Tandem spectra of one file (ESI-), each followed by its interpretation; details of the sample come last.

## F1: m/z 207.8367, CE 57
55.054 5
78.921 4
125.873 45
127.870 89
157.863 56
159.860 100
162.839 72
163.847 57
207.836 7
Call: Reads as inorganic or metal-containing ion. Confidence 0.80. RT 6.6 min.

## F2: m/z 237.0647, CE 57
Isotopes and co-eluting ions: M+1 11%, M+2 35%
88.040 64 C3H6NO2-
112.040 5 C5H6NO2-
115.087 41 C5H11N2O-
201.088 100 C8H13N2O4- (loss of HCl)
216.991 5
Call: Likely 2-[[(2S)-2-acetamidopropanoyl]amino]propanoic acid, CC(=O)NC(C)C(=O)NC(C)C(=O)O or a close isomer (C8H14N2O4, [M+Cl]-). Likely class: Carboxylic acids and derivatives. Confidence 0.72. RT 6.5 min.
Candidates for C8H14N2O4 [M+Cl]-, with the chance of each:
0.72 2-[[(2S)-2-acetamidopropanoyl]amino]propanoic acid, CC(=O)NC(C)C(=O)NC(C)C(=O)O
0.28 none of these

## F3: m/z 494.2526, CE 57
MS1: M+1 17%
78.959 100 O3P-
96.970 7 H2O4P-
150.980 3
152.996 82 C3H6O5P-
171.007 4
219.924 4
255.286 3
407.220 32 C19H36O7P- (loss of C3H5NO2)
494.253 13 C22H41NO9P- (precursor)
Call: Likely the lipid LPS 16:1 (C22H42NO9P, [M-H]-). Confidence 0.88. RT 6.4 min.

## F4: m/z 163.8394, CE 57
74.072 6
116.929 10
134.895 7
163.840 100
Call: Reads as inorganic or metal-containing ion. This scan alone may not settle the call. Confidence 0.68. RT 6.7 min.

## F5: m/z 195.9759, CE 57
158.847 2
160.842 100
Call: Reads as inorganic or metal-containing ion. This scan alone may not settle the call. Confidence 0.78. The spectrum may be mixed. RT 6.7 min.

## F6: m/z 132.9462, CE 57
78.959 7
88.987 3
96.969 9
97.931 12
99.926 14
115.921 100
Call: Reads as inorganic or metal-containing ion. Confidence 0.80. The spectrum may be mixed. RT 6.7 min.

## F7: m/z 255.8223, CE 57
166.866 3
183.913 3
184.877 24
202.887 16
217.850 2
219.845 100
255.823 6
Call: Reads as inorganic or metal-containing ion. Confidence 0.80. RT 6.6 min.

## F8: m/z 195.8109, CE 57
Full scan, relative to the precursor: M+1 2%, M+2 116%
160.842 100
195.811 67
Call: Reads as inorganic or metal-containing ion. Confidence 0.80. RT 6.6 min.

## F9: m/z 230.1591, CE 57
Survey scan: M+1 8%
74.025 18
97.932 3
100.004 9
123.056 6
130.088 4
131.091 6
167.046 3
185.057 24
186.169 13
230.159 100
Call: Ion formula C11H21N2O3-; adduct and structure open. What was isolated is the M+1 isotope of that ion. RT 6.5 min.

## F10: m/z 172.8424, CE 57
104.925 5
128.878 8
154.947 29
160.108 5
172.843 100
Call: Reads as inorganic or metal-containing ion. Confidence 0.65. RT 6.6 min.

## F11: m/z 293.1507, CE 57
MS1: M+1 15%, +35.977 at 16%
52.021 2
61.947 3
107.050 8 C7H7O-
130.088 21 C6H12NO2-
141.103 5 C7H13N2O-
293.151 100 C15H21N2O4- (precursor)
Call: Tentatively H-Tyr-Leu-OH, CC(C)CC(NC(=O)C(N)Cc1ccc(O)cc1)C(=O)O or a related isomer (C15H22N2O4, [M-H]-). Likely class: Carboxylic acids and derivatives. Confidence 0.53. RT 6.6 min.
Candidates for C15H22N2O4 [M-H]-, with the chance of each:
0.53 H-Tyr-Leu-OH, CC(C)CC(NC(=O)C(N)Cc1ccc(O)cc1)C(=O)O
0.34 H-Tyr-Ile-OH, CCC(C)C(NC(=O)C(N)Cc1ccc(O)cc1)C(=O)O
0.13 none of these

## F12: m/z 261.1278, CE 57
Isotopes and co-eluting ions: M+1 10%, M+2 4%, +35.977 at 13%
58.079 4
66.906 4
148.043 7 C5H10NO2S-
155.119 10 C8H15N2O-
169.135 9 C9H17N2O- (loss of C2H4O2S)
213.124 16 C10H17N2O3- (loss of CH4S)
258.840 3
261.128 100 C11H21N2O3S- (precursor)
Call: Tentatively Leu-met, CSCCC(NC(=O)C(N)CC(C)C)C(=O)O or a related isomer (C11H22N2O3S, [M-H]-). Likely class: Carboxylic acids and derivatives. Confidence 0.52. RT 6.6 min.
Candidates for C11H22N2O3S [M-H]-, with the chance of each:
0.18 H-Ile-Met-OH, CCC(C)C(N)C(=O)NC(CCSC)C(=O)O
0.18 Leu-met, CSCCC(NC(=O)C(N)CC(C)C)C(=O)O
0.64 none of these

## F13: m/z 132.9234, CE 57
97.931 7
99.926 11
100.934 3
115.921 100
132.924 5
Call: Reads as inorganic or metal-containing ion. Confidence 0.80. RT 6.8 min.

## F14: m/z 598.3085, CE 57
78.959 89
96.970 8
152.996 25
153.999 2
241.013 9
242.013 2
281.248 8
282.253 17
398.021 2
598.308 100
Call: Lipid LPI 18:1 (C27H51O12P, [M-H]-); chains and positions are not fixed. What was isolated is the M+1 isotope of that ion. Confidence 0.93. RT 6.5 min.

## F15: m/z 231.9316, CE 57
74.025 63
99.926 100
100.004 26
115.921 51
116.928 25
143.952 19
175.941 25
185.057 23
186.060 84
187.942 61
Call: Reads as inorganic or metal-containing ion. Confidence 0.80. RT 6.5 min.

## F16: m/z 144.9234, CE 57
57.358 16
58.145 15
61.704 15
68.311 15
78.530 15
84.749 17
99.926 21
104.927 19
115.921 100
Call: Reads as inorganic or metal-containing ion. This scan alone may not settle the call. Confidence 0.78. RT 6.7 min.

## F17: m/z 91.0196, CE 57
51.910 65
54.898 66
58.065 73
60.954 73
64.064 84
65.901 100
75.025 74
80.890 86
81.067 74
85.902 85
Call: Reads as inorganic or metal-containing ion. Confidence 0.65. The spectrum may be mixed. RT 6.3 min.

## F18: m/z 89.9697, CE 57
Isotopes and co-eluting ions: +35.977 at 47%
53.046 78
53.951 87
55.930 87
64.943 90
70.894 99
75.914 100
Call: Reads as inorganic or metal-containing ion. Confidence 0.65. RT 6.7 min.

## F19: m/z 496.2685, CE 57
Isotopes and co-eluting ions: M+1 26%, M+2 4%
78.959 100 O3P-
96.970 5 H2O4P-
152.996 59 C3H6O5P-
409.236 55 C19H38O7P- (loss of C3H5NO2)
496.267 17 C22H43NO9P- (precursor)
Call: Likely the lipid LPS 16:0 (C22H44NO9P, [M-H]-). Confidence 0.86. RT 6.5 min.

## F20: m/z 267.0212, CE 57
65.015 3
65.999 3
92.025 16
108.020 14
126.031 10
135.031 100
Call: Ion formula C8H12ClN2O4S-; adduct and structure open. Another ion of the same compound would help confirm this. The spectrum may be mixed. RT 6.4 min.

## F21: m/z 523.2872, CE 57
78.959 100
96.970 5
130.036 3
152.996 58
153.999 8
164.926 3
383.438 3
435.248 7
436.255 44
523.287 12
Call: Likely the lipid LPS 18:1 (C24H46NO9P, [M-H]-). What was isolated is the M+1 isotope of that ion. Confidence 0.86. RT 6.5 min.

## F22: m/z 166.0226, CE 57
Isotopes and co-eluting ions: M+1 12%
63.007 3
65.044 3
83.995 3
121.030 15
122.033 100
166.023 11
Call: Ion formula C8H5O4-; adduct and structure open. What was isolated is the M+1 isotope of that ion. RT 6.3 min.

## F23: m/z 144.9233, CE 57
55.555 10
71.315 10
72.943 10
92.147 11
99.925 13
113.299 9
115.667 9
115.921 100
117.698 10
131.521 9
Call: Reads as inorganic or metal-containing ion. This scan alone may not settle the call. Confidence 0.78. RT 6.8 min.

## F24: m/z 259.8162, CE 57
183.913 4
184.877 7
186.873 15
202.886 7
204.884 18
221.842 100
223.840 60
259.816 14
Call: Reads as inorganic or metal-containing ion. Confidence 0.80. RT 6.6 min.

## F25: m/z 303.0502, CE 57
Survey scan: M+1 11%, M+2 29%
92.025 9 C4H2N3-
108.021 6 C4H2N3O-
126.031 6 C4H4N3O2-
135.031 100 C5H3N4O- (piece *n1cnc2c(=O)nc[nH]c21)
154.993 5
267.074 88 C10H11N4O5- (loss of HCl)
Call: Likely Inosine, O=c1nc[nH]c2c1ncn2C1OC(CO)C(O)C1O (C10H12N4O5, [M+Cl]-). Confidence 0.78. RT 6.3 min.
Candidates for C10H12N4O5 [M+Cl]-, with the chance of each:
0.78 Inosine, O=c1nc[nH]c2c1ncn2C1OC(CO)C(O)C1O
0.22 none of these

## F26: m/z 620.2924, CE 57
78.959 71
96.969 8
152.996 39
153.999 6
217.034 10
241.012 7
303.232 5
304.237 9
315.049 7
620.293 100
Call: Tentatively the lipid LPI 20:4 (C29H49O12P, [M-H]-). What was isolated is the M+1 isotope of that ion. Confidence 0.61. RT 6.5 min.

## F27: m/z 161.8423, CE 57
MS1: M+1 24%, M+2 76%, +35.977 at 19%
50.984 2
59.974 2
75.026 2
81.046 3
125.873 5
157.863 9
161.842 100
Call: Reads as inorganic or metal-containing ion. Confidence 0.65. RT 6.6 min.

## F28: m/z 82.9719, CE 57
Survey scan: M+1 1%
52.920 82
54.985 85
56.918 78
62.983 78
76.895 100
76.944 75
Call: Reads as inorganic or metal-containing ion. Confidence 0.65. RT 6.7 min.

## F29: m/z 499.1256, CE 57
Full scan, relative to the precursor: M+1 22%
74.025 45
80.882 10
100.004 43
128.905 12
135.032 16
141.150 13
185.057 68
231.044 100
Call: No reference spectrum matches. Tentative formulas, best first: C26H19N4O7- (77% of fragment height). RT 6.3 min.

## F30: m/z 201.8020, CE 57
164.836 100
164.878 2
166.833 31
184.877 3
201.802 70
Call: Reads as inorganic or metal-containing ion. This scan alone may not settle the call. Confidence 0.78. RT 6.6 min.

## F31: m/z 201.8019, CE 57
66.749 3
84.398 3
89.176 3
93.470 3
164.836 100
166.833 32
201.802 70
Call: Reads as inorganic or metal-containing ion. This scan alone may not settle the call. Confidence 0.78. RT 6.8 min.

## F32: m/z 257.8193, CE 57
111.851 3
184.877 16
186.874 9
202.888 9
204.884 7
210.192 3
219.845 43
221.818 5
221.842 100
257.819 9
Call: Reads as inorganic or metal-containing ion. Confidence 0.80. RT 6.4 min.

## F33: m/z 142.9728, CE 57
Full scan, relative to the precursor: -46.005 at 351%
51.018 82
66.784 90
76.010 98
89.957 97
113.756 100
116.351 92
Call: Reads as inorganic or metal-containing ion. This scan alone may not settle the call. Confidence 0.78. RT 6.7 min.

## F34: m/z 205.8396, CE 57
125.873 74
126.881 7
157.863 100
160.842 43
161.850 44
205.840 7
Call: Reads as inorganic or metal-containing ion. Confidence 0.80. RT 6.6 min.

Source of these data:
Source: Homo sapiens
Acquired on: Thermo Q Exactive HF hybrid Orbitrap
This injection: treatment: mock infection (DMEM only); strain: A549; time: 4 days; material: A549 cells; genotype: Human
Project: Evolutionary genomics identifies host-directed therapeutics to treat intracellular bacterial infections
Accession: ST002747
